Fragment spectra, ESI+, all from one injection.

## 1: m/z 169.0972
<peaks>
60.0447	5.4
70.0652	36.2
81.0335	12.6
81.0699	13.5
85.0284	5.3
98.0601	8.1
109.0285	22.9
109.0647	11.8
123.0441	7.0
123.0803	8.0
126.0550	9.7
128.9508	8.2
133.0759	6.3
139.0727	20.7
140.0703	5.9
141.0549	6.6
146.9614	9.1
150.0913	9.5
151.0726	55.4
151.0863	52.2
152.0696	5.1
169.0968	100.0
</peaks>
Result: Tentative composition C8H13N2O2+. Retention time: 30 s.
Peak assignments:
169.0968 C8H13N2O2+ precursor
151.0863 C8H11N2O+ (loss of H2O)
140.0703 C7H10NO2+ (loss of CH3N)
133.0759 C8H9N2+ (loss of 2 H2O)
126.0550 C6H8NO2+ (loss of C2H5N)
123.0441 C7H7O2+ (loss of CH6N2)
109.0647 C7H9O+ (loss of CH4N2O)
109.0285 C6H5O2+ (loss of C2H8N2)
98.0601 C5H8NO+ (loss of C3H5NO)
85.0284 C4H5O2+ (loss of C4H8N2)
81.0699 C6H9+ (loss of C2H4N2O2)
81.0335 C5H5O+ (loss of C3H8N2O)
70.0652 C4H8N+ (loss of C4H5NO2)
60.0447 C2H6NO+

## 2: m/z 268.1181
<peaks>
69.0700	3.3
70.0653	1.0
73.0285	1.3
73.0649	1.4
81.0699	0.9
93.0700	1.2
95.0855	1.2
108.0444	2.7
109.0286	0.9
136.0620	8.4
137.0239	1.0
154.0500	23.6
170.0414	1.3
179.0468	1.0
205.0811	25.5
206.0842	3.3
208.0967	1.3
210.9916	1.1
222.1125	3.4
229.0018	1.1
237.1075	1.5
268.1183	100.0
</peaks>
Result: Ion formula C13H18NO5+; adduct and structure open. Another ion of the same compound would help confirm this. Retention time: 32 s.

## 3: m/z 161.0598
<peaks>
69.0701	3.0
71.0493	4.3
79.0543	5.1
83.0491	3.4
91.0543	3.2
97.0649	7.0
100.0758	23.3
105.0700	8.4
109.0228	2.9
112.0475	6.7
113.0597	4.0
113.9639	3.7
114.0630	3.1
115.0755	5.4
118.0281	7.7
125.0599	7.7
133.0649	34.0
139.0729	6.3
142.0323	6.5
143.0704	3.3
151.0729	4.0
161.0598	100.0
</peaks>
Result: Ion formula C10H9O2+; adduct and structure open. Possibly formed in the source. Retention time: 32 s.

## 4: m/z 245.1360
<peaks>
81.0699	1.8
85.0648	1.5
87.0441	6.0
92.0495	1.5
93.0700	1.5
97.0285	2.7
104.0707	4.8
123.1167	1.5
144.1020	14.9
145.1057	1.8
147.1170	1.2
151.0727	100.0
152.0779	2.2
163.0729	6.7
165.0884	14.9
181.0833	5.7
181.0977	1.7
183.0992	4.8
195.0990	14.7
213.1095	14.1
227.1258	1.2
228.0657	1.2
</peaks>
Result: Tentative composition C8H17N6O3+. This scan alone may not settle the call. Retention time: 30 s.
Peak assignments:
213.1095 C7H13N6O2+ (loss of CH4O)
195.0990 C7H11N6O+ (loss of CH6O2)
183.0992 C6H11N6O+ (loss of C2H6O2)
181.0833 C6H9N6O+ (loss of C2H8O2)
165.0884 C6H9N6+ (loss of C2H8O3)
163.0729 C6H7N6+ (loss of C2H10O3)
104.0707 C4H10NO2+
87.0441 C4H7O2+
Structure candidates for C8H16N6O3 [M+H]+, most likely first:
COCNc1nc(NCO)nc(NCOC)n1: 25%
COCN(COC)c1nc(N)nc(NCO)n1: 11%
something else: 64%

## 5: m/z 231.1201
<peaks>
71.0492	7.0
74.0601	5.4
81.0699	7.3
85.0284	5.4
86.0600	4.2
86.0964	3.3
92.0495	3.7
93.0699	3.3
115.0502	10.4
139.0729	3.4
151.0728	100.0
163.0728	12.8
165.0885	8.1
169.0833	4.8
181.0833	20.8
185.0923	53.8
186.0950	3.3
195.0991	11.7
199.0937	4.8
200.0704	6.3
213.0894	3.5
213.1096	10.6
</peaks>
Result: Precursor loses H2O to 213.1096, 2 H2O to 195.0991. Fragments with one fitting formula: 81.0699 C6H9+, 74.0601 C3H8NO+. Formula: undetermined. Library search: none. Retention time: 31 s.

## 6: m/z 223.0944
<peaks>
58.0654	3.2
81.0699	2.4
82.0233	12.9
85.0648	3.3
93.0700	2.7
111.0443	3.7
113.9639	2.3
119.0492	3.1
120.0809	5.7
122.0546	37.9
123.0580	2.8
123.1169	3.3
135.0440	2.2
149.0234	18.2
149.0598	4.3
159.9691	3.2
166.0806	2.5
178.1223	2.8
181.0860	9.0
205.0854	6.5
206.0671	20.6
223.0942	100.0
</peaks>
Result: Precursor loses NH3 to 206.0671. Fragments with one fitting formula: 123.1169 C9H15+, 120.0809 C8H10N+, 111.0443 C6H7O2+, 93.0700 C7H9+, 85.0648 C5H9O+, 81.0699 C6H9+, 58.0654 C3H8N+. Commonly read as 120.0809 (phenylalanine immonium), though other structures fit. Formula: undetermined. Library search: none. Retention time: 31 s.

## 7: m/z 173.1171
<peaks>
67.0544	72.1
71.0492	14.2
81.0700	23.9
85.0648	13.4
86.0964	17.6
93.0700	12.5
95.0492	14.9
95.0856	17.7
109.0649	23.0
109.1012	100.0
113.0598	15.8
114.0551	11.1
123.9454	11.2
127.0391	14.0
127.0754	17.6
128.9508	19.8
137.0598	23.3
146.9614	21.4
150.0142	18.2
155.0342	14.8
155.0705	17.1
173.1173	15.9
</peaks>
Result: Precursor loses C2H6O to 127.0754, CH2O2 + H2O to 109.1012. Fragments with one fitting formula: 127.0754 C7H11O2+, 114.0551 C5H8NO2+, 113.0598 C6H9O2+, 109.1012 C8H13+, 95.0856 C7H11+, 85.0648 C5H9O+, 81.0700 C6H9+, 71.0492 C4H7O+, 67.0544 C5H7+. Formula: undetermined. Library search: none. Retention time: 30 s.

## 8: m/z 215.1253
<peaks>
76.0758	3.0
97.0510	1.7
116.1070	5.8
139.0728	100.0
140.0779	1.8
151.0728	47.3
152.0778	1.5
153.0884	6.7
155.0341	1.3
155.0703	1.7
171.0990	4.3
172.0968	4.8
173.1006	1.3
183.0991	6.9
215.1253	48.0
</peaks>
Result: Tentatively 2-N,4-N-bis(methoxymethyl)-1,3,5-triazine-2,4,6-triamine, COCNc1nc(N)nc(NCOC)n1 (C7H14N6O2, [M+H]+). Class: Triazines. Retention time: 32 s.
Peak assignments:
215.1253 C7H15N6O2+ precursor
183.0991 C6H11N6O+ (loss of CH4O)
Structure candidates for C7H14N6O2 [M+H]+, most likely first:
2-N,4-N-bis(methoxymethyl)-1,3,5-triazine-2,4,6-triamine, COCNc1nc(N)nc(NCOC)n1: 67%
2-N,2-N-bis(methoxymethyl)-1,3,5-triazine-2,4,6-triamine, COCN(COC)c1nc(N)nc(N)n1: 10%
something else: 23%

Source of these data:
Species: Alternaria
Mass spectrometer: Q Exactive
Material: fungal culture extract
Method: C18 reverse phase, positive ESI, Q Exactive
Time: 3 weeks
Extract: ethyl acetate
Dataset: Chemical and Genetic Fungal Diversity
